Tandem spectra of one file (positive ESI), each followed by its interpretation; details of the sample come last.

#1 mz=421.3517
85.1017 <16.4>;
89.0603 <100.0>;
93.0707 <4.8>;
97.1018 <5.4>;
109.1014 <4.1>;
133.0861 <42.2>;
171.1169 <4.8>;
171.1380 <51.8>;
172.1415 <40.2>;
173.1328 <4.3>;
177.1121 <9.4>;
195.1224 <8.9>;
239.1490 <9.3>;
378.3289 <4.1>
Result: Ion C23H49O6+, likely [M+H]+ of C23H48O6; structure open. (p = 0.73). RT 666 s.
Structure candidates for C23H48O6 [M+H]+, most likely first: 2-[2-[2-[2-(2-tridecoxyethoxy)ethoxy]ethoxy]ethoxy]ethanol, CCCCCCCCCCCCCOCCOCCOCCOCCOCCO, p=0.26; none of these, p=0.74
Fragment ions: 239.1490 = C10H23O6+; 195.1224 = C8H19O5+; 173.1328 = C13H17+; 171.1380 = C10H19O2+; 171.1169 = C13H15+; 109.1014 = C8H13+; 97.1018 = C7H13+; 93.0707 = C7H9+; 85.1017 = C6H13+

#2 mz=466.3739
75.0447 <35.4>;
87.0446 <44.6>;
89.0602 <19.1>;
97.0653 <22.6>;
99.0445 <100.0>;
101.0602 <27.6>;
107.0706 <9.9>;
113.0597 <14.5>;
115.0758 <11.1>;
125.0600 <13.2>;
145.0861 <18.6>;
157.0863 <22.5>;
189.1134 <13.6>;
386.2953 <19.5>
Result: Ion C24H52NO7+, likely [M+NH4]+ of C24H48O7; structure open. (p = 0.72). RT 668 s.
Fragment ions: 189.1134 = C9H17O4+; 157.0863 = C8H13O3+; 145.0861 = C7H13O3+; 125.0600 = C7H9O2+; 115.0758 = C6H11O2+; 113.0597 = C6H9O2+; 107.0706 = C4H11O3+; 101.0602 = C5H9O2+; 99.0445 = C5H7O2+; 97.0653 = C6H9O+; 87.0446 = C4H7O2+; 75.0447 = C3H7O2+

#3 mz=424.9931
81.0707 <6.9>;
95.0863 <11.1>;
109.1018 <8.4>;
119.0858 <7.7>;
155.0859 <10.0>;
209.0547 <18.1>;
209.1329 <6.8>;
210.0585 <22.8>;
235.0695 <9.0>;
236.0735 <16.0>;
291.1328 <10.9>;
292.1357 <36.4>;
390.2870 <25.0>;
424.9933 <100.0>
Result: Low-mass fragments fit 155.0859 C12H11+, 119.0858 C9H11+, 109.1018 C8H13+, 95.0863 C7H11+. RT 668 s.

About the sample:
Source given for the study: environmental samples
MS platform: Q Exactive
Study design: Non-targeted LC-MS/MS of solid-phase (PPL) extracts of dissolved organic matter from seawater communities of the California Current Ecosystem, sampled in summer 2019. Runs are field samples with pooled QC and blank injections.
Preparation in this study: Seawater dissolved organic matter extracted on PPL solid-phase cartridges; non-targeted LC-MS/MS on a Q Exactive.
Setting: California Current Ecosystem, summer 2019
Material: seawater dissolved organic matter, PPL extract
Extract: PPL solid-phase extraction
Project: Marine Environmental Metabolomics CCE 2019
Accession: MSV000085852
